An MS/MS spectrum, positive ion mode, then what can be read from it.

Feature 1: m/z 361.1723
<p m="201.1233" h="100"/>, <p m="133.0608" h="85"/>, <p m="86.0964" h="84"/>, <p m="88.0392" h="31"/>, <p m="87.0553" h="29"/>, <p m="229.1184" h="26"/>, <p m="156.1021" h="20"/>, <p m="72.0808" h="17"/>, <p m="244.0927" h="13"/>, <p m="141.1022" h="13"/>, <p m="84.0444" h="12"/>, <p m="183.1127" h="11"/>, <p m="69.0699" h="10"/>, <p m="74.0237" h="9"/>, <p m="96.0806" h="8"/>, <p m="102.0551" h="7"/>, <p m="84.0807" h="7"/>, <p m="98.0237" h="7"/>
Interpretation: Tentatively Glu-Val-Asn, CC(C)C(NC(=O)C(N)CCC(=O)O)C(=O)NC(CC(N)=O)C(=O)O or a related isomer (C14H24N4O7, [M+H]+). Retention time: 1.1 min.
Assigned peaks: 69.0699 C5H9+; 72.0808 C4H10N+; 74.0237 C2H4NO2+; 84.0444 C4H6NO+; 84.0807 C5H10N+; 86.0964 C5H12N+; 87.0553 C3H7N2O+; 88.0392 C3H6NO2+; 96.0806 C6H10N+; 98.0237 C4H4NO2+; 102.0551 C4H8NO2+; 133.0608 C4H9N2O3+; 141.1022 C7H13N2O+; 156.1021 C8H14NO2+; 183.1127 C9H15N2O2+ loss of C5H10N2O5; 201.1233 C9H17N2O3+ loss of C5H8N2O4; 229.1184 C10H17N2O4+ loss of C4H8N2O3; 244.0927 C9H14N3O5+ loss of C5H11NO2
Chance of each structure for C14H24N4O7 [M+H]+: Glu-Val-Asn, CC(C)C(NC(=O)C(N)CCC(=O)O)C(=O)NC(CC(N)=O)C(=O)O 0.22; other 0.78

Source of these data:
Species: Homo sapiens
Instrument: Q Exactive
This injection: clinical group: cystic fibrosis; treatment: before Trikafta
Data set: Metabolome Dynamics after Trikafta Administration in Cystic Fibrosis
Tags: Cystic fibrosis, TRIKAFTA
